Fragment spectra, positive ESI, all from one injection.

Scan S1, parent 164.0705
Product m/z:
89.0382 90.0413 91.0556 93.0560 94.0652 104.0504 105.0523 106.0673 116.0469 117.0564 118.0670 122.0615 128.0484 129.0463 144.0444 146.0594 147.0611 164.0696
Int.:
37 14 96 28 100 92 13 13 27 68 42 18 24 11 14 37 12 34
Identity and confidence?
Ion formula C9H10NO2+; adduct and structure open. Another ion of the same compound would help confirm this. Eluted at 3.3 min.

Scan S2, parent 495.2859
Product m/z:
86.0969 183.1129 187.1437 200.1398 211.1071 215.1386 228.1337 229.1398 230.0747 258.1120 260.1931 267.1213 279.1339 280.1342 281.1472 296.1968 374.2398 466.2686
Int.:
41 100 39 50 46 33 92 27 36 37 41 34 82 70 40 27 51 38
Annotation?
Small ions: 86.0969 C5H12N+. Often a marker: 86.0969 (leucine or isoleucine immonium); isomers are possible. Eluted at 3.3 min.

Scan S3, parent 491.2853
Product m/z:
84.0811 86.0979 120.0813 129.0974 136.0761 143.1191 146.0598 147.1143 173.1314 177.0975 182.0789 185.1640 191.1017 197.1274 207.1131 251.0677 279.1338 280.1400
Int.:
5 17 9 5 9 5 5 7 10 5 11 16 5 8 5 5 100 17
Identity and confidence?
Ion C25H39N4O6+, likely [M+H]+ of C25H38N4O6; structure open. A better scan would help confirm this. (p = 0.82). Eluted at 3.4 min.
Peak formulas, by exact mass: 84.0811 = C5H10N+; 120.0813 = C8H10N+; 136.0761 = C8H10NO+; 146.0598 = C9H8NO+; 173.1314 = C13H17+; 177.0975 = C5H13N4O3+; 185.1640 = C10H21N2O+; 191.1017 = C7H15N2O4+; 197.1274 = C10H17N2O2+; 207.1131 = C11H15N2O2+; 279.1338 = C14H19N2O4+
Chance of each structure for C25H38N4O6 [M+H]+: 0.04 CCC(C)C(NC(=O)C(N)C(C)C)C(=O)N1CCCC1C(=O)NC(Cc1ccc(O)cc1)C(=O)O (in silico); 0.03 CC(C)CC(N)C(=O)NC(C(=O)N1CCCC1C(=O)NC(Cc1ccc(O)cc1)C(=O)O)C(C)C (in silico); 0.03 CCC(C)C(N)C(=O)NC(C(=O)N1CCCC1C(=O)NC(Cc1ccc(O)cc1)C(=O)O)C(C)C (in silico); 0.90 something else

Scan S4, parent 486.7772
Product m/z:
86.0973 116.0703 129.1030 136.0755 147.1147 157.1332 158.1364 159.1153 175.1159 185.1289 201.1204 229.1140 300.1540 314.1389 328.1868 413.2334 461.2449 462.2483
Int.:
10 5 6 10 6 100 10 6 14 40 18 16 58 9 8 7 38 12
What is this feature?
Small ions: 129.1030 C6H13N2O+, 116.0703 C5H10NO2+. Eluted at 3.4 min.

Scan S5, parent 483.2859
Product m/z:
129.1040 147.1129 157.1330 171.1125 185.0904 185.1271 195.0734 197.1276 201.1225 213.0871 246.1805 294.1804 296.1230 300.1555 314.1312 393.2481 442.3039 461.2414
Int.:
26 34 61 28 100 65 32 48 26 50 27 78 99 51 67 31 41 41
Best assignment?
Unknown. Eluted at 3.4 min.

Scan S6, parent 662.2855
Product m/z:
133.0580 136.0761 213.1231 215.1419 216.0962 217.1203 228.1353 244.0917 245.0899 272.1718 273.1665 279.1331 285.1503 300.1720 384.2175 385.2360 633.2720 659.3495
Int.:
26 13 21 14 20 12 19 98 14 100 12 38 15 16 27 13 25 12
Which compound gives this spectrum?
Small ions: 136.0761 C8H10NO+. Eluted at 3.4 min.

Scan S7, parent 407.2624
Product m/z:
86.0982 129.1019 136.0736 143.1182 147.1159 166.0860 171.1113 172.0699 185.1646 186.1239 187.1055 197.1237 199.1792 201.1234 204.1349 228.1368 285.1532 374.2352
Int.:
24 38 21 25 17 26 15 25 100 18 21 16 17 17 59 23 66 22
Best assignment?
The ion at 204.1349 would be the monomer if this is a proton-bound dimer. Small ions: 147.1159 C11H15+, 143.1182 C7H15N2O+. Eluted at 3.5 min.

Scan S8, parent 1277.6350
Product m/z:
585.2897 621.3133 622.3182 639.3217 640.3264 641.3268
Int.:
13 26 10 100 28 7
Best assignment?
Tentative composition C60H93N8O22+. Another ion of the same compound would help confirm this. Some main peaks are unassigned, so the spectrum may be mixed. Eluted at 3.6 min.

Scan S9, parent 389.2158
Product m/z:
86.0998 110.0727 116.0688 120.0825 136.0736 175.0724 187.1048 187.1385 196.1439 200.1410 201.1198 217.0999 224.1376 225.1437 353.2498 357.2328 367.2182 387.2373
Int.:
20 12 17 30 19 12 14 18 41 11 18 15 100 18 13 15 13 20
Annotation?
Unknown. Eluted at 3.7 min.

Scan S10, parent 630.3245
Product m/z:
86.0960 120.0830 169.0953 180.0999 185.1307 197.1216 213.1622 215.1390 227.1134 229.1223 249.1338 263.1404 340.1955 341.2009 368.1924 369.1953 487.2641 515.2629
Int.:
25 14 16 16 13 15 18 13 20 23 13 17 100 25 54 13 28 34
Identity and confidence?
Tentative composition C33H45N5NaO6+. (p = 0.52). Eluted at 3.9 min.
Peak formulas, by exact mass: 86.0960 = C5H12N+; 169.0953 = C6H14N2NaO2+; 180.0999 = C8H15NNaO2+; 227.1134 = C9H15N4O3+; 229.1223 = C15H17O2+; 263.1404 = C17H20NaO+

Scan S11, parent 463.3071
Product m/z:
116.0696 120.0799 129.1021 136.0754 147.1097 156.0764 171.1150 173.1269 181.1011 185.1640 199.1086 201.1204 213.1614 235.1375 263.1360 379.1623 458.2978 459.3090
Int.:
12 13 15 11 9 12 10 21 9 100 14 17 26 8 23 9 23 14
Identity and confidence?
Small ions: 120.0799 C8H10N+, 116.0696 C5H10NO2+. Eluted at 3.9 min.

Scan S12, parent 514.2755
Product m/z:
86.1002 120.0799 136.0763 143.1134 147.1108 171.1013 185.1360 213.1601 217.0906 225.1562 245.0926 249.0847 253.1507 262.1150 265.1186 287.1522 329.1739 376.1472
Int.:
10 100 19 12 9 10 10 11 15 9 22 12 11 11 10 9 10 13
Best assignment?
Small ions: 136.0763 C8H10NO+, 120.0799 C8H10N+. Often a marker: 136.0763 (tyrosine immonium), 120.0799 (phenylalanine immonium); isomers are possible. Eluted at 3.9 min.

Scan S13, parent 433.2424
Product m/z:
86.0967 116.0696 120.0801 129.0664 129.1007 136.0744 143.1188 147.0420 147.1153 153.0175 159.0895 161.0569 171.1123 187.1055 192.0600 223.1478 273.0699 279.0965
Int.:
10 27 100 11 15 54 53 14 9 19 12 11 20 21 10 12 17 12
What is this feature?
Small ions: 120.0801 C8H10N+, 116.0696 C5H10NO2+, 86.0967 C5H12N+. Often a marker: 120.0801 (phenylalanine immonium); isomers are possible. Eluted at 3.9 min.

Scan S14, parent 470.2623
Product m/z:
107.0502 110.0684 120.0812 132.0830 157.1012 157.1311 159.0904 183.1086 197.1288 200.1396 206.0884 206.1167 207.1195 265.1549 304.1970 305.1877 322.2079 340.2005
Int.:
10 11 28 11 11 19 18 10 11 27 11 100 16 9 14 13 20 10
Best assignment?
Small ions: 157.1012 C12H13+, 120.0812 C8H10N+. Often a marker: 120.0812 (phenylalanine immonium); isomers are possible. Eluted at 3.9 min.

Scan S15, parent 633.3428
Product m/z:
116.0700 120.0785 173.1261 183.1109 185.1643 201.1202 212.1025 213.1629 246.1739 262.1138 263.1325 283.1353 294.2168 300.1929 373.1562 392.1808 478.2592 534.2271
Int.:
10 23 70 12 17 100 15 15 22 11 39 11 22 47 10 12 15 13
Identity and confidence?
Small ions: 116.0700 C5H10NO2+. Eluted at 4.0 min.

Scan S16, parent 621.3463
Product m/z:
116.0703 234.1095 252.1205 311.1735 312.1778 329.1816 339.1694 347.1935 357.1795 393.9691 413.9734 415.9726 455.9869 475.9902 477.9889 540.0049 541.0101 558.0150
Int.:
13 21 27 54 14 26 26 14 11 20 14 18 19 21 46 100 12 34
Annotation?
Small ions: 116.0703 C5H10NO2+. Eluted at 4.2 min.

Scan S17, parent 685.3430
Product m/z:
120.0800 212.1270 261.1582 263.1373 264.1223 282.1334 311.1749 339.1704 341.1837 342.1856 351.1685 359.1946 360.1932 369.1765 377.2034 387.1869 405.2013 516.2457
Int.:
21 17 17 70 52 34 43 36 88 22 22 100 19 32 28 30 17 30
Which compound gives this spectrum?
Small ions: 120.0800 C8H10N+. Often a marker: 120.0800 (phenylalanine immonium); isomers are possible. Eluted at 4.2 min.

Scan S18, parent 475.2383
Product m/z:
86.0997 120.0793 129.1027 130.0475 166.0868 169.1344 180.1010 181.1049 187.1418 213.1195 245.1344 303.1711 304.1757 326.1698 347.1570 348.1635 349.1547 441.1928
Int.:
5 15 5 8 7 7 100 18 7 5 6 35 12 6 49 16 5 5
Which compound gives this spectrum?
Small ions: 166.0868 C9H12NO2+, 129.1027 C6H13N2O+. Eluted at 4.4 min.

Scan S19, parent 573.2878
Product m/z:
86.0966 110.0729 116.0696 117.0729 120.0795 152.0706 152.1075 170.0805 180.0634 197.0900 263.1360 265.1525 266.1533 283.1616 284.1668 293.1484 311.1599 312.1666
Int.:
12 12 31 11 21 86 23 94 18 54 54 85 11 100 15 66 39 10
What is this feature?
Small ions: 152.1075 C9H14NO+, 152.0706 C8H10NO2+, 116.0696 C5H10NO2+, 86.0966 C5H12N+. Eluted at 4.5 min.

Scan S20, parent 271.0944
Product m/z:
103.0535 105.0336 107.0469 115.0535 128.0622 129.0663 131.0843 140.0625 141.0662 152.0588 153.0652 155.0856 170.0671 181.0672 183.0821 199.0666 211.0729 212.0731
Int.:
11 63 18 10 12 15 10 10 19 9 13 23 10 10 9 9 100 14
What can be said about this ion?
Ion formula C16H15O4+; adduct and structure open. A better scan would help confirm this. Some main peaks are unassigned, so the spectrum may be mixed. Eluted at 4.5 min.

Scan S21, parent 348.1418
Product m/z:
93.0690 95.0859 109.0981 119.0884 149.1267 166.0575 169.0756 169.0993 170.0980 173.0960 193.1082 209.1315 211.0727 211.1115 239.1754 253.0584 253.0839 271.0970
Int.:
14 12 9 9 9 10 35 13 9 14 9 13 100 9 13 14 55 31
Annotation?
Small ions: 95.0859 C7H11+, 93.0690 C7H9+. Eluted at 4.5 min.

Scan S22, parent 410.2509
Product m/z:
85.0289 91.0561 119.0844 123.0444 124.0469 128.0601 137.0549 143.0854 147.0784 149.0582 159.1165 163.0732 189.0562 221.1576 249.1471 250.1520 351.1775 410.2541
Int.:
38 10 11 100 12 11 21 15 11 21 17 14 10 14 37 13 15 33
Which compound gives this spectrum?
Mass differences fit C3H9N to 351.1775. Small ions: 159.1165 C12H15+, 143.0854 C11H11+, 123.0444 C7H7O2+, 85.0289 C4H5O2+. Eluted at 4.5 min.

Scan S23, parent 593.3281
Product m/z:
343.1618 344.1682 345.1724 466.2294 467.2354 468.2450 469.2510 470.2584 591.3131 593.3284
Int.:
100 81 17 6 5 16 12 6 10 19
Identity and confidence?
Ion C33H45N4O6+, likely [M+H]+ of C33H44N4O6; structure open. (p = 0.72). Eluted at 4.6 min.
Peak formulas, by exact mass: 343.1618 = C14H23N4O6+; 344.1682 = C14H24N4O6+•; 593.3284 = precursor
Chance of each structure for C33H44N4O6 [M+H]+: 0.16 CCC1=C(C)C(Cc2[nH]c(C=C3N=C(CC4NC(=O)C(C)C4CC)C(C)=C3CCC(=O)O)c(CCC(=O)O)c2C)NC1=O (in silico); 0.84 something else

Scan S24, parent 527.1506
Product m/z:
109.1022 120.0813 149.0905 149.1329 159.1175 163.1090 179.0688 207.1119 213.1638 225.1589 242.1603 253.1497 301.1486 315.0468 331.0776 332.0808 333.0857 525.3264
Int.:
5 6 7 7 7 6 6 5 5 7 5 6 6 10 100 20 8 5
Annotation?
Tentative composition C25H28NaO11+. (p = 0.56). Eluted at 4.9 min.
Peak formulas, by exact mass: 149.1329 = C11H17+; 159.1175 = C12H15+; 163.1090 = C9H16NaO+; 213.1638 = C16H21+; 315.0468 = C14H12NaO7+; 331.0776 = C15H16NaO7+ (loss of C10H12O4)

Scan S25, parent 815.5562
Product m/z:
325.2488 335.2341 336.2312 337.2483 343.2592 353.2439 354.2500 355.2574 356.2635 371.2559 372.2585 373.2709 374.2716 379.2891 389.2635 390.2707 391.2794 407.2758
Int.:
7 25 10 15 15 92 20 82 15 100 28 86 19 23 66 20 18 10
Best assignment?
Tentative composition C48H77O10+. The selected precursor is its M+2 isotope peak. Eluted at 5.3 min.

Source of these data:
Sample origin: Mus musculus
Mass spectrometer: maXis
Preparation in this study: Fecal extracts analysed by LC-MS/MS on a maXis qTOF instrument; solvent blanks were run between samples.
Treatment: antibiotics (ampicillin, vancomycin, neomycin, metronidazole) and bile acid gavage
Method: maXis qTOF, LC-MS/MS
Time: before antibiotics
Material: feces
Title: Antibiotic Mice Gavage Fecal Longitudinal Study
